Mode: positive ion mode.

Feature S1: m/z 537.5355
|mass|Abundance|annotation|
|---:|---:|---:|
|282.2800|100|C18H36NO+|
|283.2813|20||
|299.3061|19|C18H39N2O+|
|281.2943|13|C18H37N2+|
|123.0420|5||
|535.3322|4||
|284.2838|4||
|300.3073|3||
|237.1085|3||
|209.0760|2||
|367.1765|2||
|254.2461|2||
|318.7982|2||
|205.0444|2||
Assignment: Ion C34H69N2O2+, likely [M+H]+ of C34H68N2O2; structure open. This scan alone may not settle the call. Eluted at 11.5 min.
Chance of each structure for C34H68N2O2 [M+H]+: 32% N-[2-(hexadecanoylamino)ethyl]hexadecanamide, CCCCCCCCCCCCCCCC(=O)NCCNC(=O)CCCCCCCCCCCCCCC | 5% 2-hexyl-N-[2-(2-hexyldecanoylamino)ethyl]decanamide, CCCCCCCCC(CCCCCC)C(=O)NCCNC(=O)C(CCCCCC)CCCCCCCC | 63% something else

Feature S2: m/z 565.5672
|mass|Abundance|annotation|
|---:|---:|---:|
|310.3110|100|C20H40NO+|
|282.2793|97|C18H36NO+|
|299.3051|27|C18H39N2O+|
|311.3152|18||
|283.2826|17||
|327.3394|16||
|309.3274|15|C20H41N2+|
|281.2937|14||
|565.5654|11|C36H73N2O2+ precursor|
|184.8894|6||
|563.3815|5||
|328.3431|5||
|158.9631|4||
|181.0853|3||
Assignment: Tentative composition C36H73N2O2+. This spectrum alone may not be enough to confirm it. Eluted at 9.8 min.
Chance of each structure for C36H72N2O2 [M+H]+: 11% N-[2-(hexadecanoylamino)ethyl]octadecanamide, CCCCCCCCCCCCCCCCCC(=O)NCCNC(=O)CCCCCCCCCCCCCCC | 5% CCCCCCCCCCCCCCCC(=O)NCCN(CC)C(=O)CCCCCCCCCCCCCCC (in silico) | 84% something else

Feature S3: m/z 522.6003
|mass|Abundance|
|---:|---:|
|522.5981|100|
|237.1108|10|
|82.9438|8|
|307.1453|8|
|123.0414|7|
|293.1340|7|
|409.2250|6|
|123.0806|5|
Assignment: The ion is C36H76N+. This scan alone may not settle the call. Eluted at 9.9 min.

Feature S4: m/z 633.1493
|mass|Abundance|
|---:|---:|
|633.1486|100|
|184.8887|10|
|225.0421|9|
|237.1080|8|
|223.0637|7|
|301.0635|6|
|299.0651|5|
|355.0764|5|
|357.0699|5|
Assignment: Likely siloxane background ion. Eluted at 9.1 min.

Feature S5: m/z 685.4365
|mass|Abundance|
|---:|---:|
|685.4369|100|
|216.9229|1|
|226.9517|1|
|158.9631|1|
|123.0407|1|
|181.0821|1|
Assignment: Tentative composition C42H63NaO4P+. This scan alone may not settle the call. Eluted at 11.3 min.

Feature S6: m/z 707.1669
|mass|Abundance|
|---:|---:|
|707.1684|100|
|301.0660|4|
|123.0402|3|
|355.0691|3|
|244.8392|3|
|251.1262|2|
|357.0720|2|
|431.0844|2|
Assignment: Likely siloxane background ion. This scan alone may not settle the call. Eluted at 9.6 min.

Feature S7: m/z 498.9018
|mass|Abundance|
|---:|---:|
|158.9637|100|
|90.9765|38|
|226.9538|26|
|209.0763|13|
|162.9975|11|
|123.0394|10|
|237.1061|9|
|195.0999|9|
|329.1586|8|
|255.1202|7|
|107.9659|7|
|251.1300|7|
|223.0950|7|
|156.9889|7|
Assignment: Reads as salt cluster ion (C7H3O10F6Na6+). Eluted at 11.5 min.

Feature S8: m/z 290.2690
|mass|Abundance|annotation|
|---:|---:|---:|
|242.2477|100|C15H32NO+ (CH4O2 lost)|
|290.2675|39|C16H36NO3+ precursor|
|88.0751|16|C4H10NO+|
|243.2516|11||
|118.0861|6|C5H12NO2+ (C11H24O lost)|
|272.2604|5||
|228.2319|4||
|136.9729|3||
Assignment: Ion C16H36NO3+, likely [M+H]+ of C16H35NO3; structure open. Class: Organonitrogen compounds. Eluted at 5.4 min.
Chance of each structure for C16H35NO3 [M+H]+: 46% N,N-bis(2-hydroxyethyl)dodecan-1-amine oxide, CCCCCCCCCCCC[N+]([O-])(CCO)CCO | 54% something else

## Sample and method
MS platform: maXis
This injection: run type: blank; method: C18 positive ESI maXis
Data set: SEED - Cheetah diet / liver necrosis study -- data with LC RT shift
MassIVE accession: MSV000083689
